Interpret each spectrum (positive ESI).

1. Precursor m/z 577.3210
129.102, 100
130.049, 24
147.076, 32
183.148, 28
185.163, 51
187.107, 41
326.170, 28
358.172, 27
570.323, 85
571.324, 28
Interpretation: No confident match or formula. Elutes at 5.1 min.

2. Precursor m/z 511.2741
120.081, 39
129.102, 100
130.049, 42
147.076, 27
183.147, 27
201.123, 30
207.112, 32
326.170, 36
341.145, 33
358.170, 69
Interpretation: Low-mass fragments fit 147.076 C5H11N2O3+, 120.081 C8H10N+. Elutes at 5.1 min.

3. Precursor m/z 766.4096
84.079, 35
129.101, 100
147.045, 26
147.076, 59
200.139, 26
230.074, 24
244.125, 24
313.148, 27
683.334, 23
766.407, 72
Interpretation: Not annotated. Elutes at 5.1 min.

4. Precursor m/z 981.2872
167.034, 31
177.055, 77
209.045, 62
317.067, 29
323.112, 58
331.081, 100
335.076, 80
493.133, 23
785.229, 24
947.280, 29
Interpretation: Ion formula probably C44H53O25+. (p = 0.63). Elutes at 5.1 min.
Annotated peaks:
  167.034 C8H7O4+
  177.055 C10H9O3+
  209.045 C10H9O5+
  317.067 C16H13O7+
  323.112 C16H19O7+
  331.081 C17H15O7+
  335.076 C16H15O8+
  493.133 C23H25O12+

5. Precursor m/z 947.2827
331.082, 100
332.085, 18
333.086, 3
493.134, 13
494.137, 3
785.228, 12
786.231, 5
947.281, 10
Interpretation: Tentatively Malvidin-3-(p-coumaroyl)-rutinoside-5-glucoside, COc1cc(-c2[o+]c3cc(O)cc(OC4OC(CO)C(O)C(O)C4O)c3cc2OC2OC(COC3OC(C)C(OC(=O)C=Cc4ccc(O)cc4)C(O)C3O)C(O)C(O)C2O)cc(OC)c1O or a related isomer (C44H51O23, [M]+). Likely class: Flavonoids. (p = 0.52). Elutes at 5.1 min.
Annotated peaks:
  331.082 C17H15O7+
  493.134 C23H25O12+
  785.228 C38H41O18+ (C6H10O5 lost)
  947.281 C44H51O23+ (precursor)
Possible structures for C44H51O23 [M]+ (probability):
  Malvidin-3-(p-coumaroyl)-rutinoside-5-glucoside, COc1cc(-c2[o+]c3cc(O)cc(OC4OC(CO)C(O)C(O)C4O)c3cc2OC2OC(COC3OC(C)C(OC(=O)C=Cc4ccc(O)cc4)C(O)C3O)C(O)C(O)C2O)cc(OC)c1O (0.52)
  COc1cc(-c2[o+]c3cc(O)cc(OC4OC(CO)C(O)C(O)C4O)c3cc2OC2OC(COC3OC(C)C(O)C(O)C3O)C(O)C(OC(=O)C=Cc3ccc(O)cc3)C2O)cc(OC)c1O (0.04)
  none of these (0.44)

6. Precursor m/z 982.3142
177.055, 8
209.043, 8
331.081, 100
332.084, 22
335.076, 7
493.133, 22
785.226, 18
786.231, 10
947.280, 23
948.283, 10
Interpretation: Ion formula probably C44H56NO24+. Another ion of the same compound would help confirm this. (p = 0.74). Elutes at 5.1 min.
Annotated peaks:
  177.055 C10H9O3+
  209.043 C10H9O5+
  331.081 C17H15O7+
  335.076 C16H15O8+
  493.133 C23H25O12+
  785.226 C38H41O18+ (C6H15NO6 lost)
  786.231 C30H44NO23+ (C14H12O lost)
  947.280 C44H51O23+ (H2O + NH3 lost)

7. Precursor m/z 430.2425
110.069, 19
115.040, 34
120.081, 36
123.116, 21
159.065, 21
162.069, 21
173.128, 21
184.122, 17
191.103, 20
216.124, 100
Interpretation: Low-mass fragments fit 120.081 C8H10N+. Elutes at 5.1 min.

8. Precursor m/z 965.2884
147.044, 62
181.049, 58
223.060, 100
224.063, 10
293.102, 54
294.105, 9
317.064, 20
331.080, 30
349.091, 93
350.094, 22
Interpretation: Ion C44H53O24+, likely [M+H]+ of C44H52O24; structure open. (p = 0.87). Elutes at 5.2 min.
Annotated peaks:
  147.044 C9H7O2+
  181.049 C9H9O4+
  223.060 C11H11O5+
  293.102 C15H17O6+
  317.064 C16H13O7+
  331.080 C17H15O7+
  349.091 C17H17O8+

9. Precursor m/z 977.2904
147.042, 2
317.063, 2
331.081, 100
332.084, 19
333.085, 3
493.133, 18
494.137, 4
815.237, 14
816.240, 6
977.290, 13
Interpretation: Tentatively COc1cc(C=CC(=O)OC2C(C)OC(OCC3OC(Oc4cc5c(OC6OC(CO)C(O)C(O)C6O)cc(O)cc5[o+]c4-c4cc(OC)c(O)c(OC)c4)C(O)C(O)C3O)C(O)C2O)ccc1O or a related isomer (C45H53O24, [M]+). Likely class: Flavonoids. (p = 0.52). Elutes at 5.2 min.
Annotated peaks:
  331.081 C17H15O7+
  493.133 C23H25O12+
  815.237 C39H43O19+ (C6H10O5 lost)
  977.290 C45H53O24+ (precursor)

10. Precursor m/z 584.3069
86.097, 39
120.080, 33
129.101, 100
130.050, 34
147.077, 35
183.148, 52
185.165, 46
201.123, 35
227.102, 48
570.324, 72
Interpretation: Low-mass fragments fit 130.050 C5H8NO3+, 86.097 C5H12N+. Elutes at 5.2 min.

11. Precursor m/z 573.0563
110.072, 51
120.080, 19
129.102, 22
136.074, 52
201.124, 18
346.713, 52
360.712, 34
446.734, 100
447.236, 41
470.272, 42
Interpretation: Unassigned. Elutes at 5.3 min.

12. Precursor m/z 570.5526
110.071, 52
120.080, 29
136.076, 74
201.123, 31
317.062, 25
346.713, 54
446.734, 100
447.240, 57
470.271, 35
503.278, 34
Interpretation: Low-mass fragments fit 120.080 C8H10N+. Elutes at 5.3 min.

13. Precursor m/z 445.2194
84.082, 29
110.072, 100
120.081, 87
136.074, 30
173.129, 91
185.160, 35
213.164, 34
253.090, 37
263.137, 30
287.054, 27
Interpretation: Low-mass fragments fit 120.081 C8H10N+, 84.082 C5H10N+. Elutes at 5.3 min.

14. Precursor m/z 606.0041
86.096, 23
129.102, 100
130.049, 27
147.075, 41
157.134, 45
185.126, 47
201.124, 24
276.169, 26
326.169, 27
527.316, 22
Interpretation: Low-mass fragments fit 86.096 C5H12N+. Elutes at 5.3 min.

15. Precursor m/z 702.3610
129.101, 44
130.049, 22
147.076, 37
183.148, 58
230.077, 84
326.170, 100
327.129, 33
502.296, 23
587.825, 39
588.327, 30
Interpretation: Low-mass fragments fit 147.076 C5H11N2O3+, 130.049 C5H8NO3+. Elutes at 5.4 min.

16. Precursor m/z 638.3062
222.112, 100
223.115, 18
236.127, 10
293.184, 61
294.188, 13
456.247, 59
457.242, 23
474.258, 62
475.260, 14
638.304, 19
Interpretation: Tentatively O=C(CCc1ccc(O)c(O)c1)NCCCCN(CCCNC(=O)CCc1ccc(O)c(O)c1)C(=O)CCc1ccc(O)c(O)c1 (C34H43N3O9, [M+H]+). Likely class: Phenols. (p = 0.58). Elutes at 5.4 min.
Annotated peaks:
  222.112 C12H16NO3+
  236.127 C13H18NO3+
  293.184 C16H25N2O3+
  456.247 C25H34N3O5+ (C9H10O4 lost)
  457.242 C23H37O9+ (C11H7N3 lost)
  474.258 C25H36N3O6+ (C9H8O3 lost)
  638.304 C34H44N3O9+ (precursor)
Possible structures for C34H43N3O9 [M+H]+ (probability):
  O=C(CCc1ccc(O)c(O)c1)NCCCCN(CCCNC(=O)CCc1ccc(O)c(O)c1)C(=O)CCc1ccc(O)c(O)c1 (0.58)
  none of these (0.42)

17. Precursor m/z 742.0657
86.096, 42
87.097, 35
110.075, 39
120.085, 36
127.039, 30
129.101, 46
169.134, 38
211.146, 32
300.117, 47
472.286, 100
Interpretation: Low-mass fragments fit 169.134 C9H17N2O+, 86.096 C5H12N+. Elutes at 5.5 min.

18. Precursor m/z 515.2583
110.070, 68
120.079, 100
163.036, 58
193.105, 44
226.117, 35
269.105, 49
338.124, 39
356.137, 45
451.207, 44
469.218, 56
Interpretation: Neutral losses: C2H6O to 469.218. Elutes at 5.5 min.

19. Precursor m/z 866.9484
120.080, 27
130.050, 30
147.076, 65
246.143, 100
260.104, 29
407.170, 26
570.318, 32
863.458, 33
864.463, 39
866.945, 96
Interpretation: Low-mass fragments fit 147.076 C5H11N2O3+, 130.050 C5H8NO3+, 120.080 C8H10N+. Elutes at 5.6 min.

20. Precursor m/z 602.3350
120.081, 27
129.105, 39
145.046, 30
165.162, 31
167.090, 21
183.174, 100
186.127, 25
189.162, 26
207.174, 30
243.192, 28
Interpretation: Low-mass fragments fit 120.081 C8H10N+. Elutes at 5.6 min.

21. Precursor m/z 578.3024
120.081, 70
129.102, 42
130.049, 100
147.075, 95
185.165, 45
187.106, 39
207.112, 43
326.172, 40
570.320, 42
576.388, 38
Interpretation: Low-mass fragments fit 147.075 C5H11N2O3+, 120.081 C8H10N+. Elutes at 5.6 min.

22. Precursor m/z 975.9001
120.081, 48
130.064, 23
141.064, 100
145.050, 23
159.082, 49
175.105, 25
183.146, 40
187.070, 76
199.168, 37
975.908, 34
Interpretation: Low-mass fragments fit 120.081 C8H10N+. Elutes at 5.6 min.

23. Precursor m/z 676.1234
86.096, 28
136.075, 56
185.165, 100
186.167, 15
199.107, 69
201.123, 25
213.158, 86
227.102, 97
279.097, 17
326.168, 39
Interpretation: Low-mass fragments fit 86.096 C5H12N+. Elutes at 5.7 min.

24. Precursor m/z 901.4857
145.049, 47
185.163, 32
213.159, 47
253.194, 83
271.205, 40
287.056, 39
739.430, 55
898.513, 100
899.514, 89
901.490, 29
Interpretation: Neutral losses: C6H10O5 to 739.430. Elutes at 5.8 min.

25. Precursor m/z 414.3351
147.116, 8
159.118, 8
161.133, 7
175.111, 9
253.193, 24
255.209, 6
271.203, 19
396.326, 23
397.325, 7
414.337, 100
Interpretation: Tentatively Solasodine, CC1CCC2(NC1)OC1CC3C4CC=C5CC(O)CCC5(C)C4CCC3(C)C1C2C (C27H43NO2, [M+H]+). Likely class: Steroids and steroid derivatives. (p = 0.68). Elutes at 5.8 min.
Annotated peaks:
  147.116 C11H15+
  159.118 C12H15+
  161.133 C12H17+
  175.111 C12H15O+
  253.193 C19H25+ (C8H19NO2 lost)
  255.209 C19H27+ (C8H17NO2 lost)
  396.326 C27H42NO+ (H2O lost)
  414.337 C27H44NO2+ (precursor)
Possible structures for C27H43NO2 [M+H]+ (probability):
  Solasodine, CC1CCC2(NC1)OC1CC3C4CC=C5CC(O)CCC5(C)C4CCC3(C)C1C2C (0.68)
  CC1=C(CCC(C)CN)OC2CC3C4CC=C5CC(O)CCC5(C)C4CCC3(C)C12 (0.05)
  CC1CCC2(NC1)OC1CC3C4CC=C5CC(O)CCC5(C)C4CCC3C1(C)C2C (0.03)
  CC1CCC2(NC1)OC1CC3C4CCC5CCC=C(O)C5(C)C4CCC3(C)C1C2C (0.03)
  none of these (0.21)

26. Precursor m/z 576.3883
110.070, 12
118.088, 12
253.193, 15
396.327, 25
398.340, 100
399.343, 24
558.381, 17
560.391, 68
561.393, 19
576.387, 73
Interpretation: Ion formula probably C33H54NO7+. Likely class: Steroids and steroid derivatives. (p = 0.84). Elutes at 5.8 min.
Annotated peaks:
  253.193 C19H25+
  396.327 C27H42NO+ (C6H12O6 lost)
  398.340 C27H44NO+ (C6H10O6 lost)
  558.381 C33H52NO6+ (H2O lost)
  576.387 C33H54NO7+ (precursor)
Possible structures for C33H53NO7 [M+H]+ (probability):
  3beta-{O-glucopyranosyloxy}-22alphaN-spirosol-5-ene, CC1CCC2(NC1)OC1CC3C4CC=C5CC(OC6OC(CO)C(O)C(O)C6O)CCC5(C)C4CCC3(C)C1C2C (0.15)
  none of these (0.85)

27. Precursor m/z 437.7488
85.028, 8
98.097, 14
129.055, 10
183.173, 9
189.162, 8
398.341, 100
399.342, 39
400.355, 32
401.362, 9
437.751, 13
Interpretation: Low-mass fragments fit 129.055 C6H9O3+, 98.097 C6H12N+, 85.028 C4H5O2+. Elutes at 5.9 min.

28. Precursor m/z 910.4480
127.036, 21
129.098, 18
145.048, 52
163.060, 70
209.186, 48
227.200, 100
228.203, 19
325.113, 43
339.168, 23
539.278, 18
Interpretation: Ion formula probably C42H72NO18S+. (p = 0.53). Elutes at 5.9 min.
Annotated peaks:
  145.048 C6H9O4+
  163.060 C6H11O5+
  227.200 C14H27O2+
  325.113 C12H21O10+
  339.168 C17H25NO6+•

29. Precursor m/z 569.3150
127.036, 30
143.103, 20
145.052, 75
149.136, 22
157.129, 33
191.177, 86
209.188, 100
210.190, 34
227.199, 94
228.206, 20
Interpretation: Unknown. Elutes at 6.0 min.

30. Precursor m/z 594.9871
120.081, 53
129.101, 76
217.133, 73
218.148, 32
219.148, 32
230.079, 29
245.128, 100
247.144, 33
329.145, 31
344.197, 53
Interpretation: Low-mass fragments fit 120.081 C8H10N+. Elutes at 6.0 min.

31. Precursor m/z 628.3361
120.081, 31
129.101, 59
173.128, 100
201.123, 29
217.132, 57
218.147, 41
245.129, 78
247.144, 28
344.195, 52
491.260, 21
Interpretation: Low-mass fragments fit 120.081 C8H10N+. Elutes at 6.0 min.

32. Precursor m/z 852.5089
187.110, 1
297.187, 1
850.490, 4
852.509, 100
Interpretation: Ion formula probably C44H71N5NaO10+. Elutes at 6.0 min.

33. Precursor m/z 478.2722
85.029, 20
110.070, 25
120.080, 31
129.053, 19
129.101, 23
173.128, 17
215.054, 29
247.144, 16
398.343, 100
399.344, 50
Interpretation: Low-mass fragments fit 120.080 C8H10N+, 85.029 C4H5O2+. Elutes at 6.1 min.

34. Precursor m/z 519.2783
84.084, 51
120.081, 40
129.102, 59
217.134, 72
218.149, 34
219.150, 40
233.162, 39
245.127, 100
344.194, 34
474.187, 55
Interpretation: Low-mass fragments fit 120.081 C8H10N+. Elutes at 6.1 min.

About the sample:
Species: Solanum tuberosum
Acquired on: maXis Impact
Strain: All Blue
Treatment: Microwaved
Method: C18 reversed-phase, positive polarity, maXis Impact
Flesh color: Purple
Material: potato tuber
Project: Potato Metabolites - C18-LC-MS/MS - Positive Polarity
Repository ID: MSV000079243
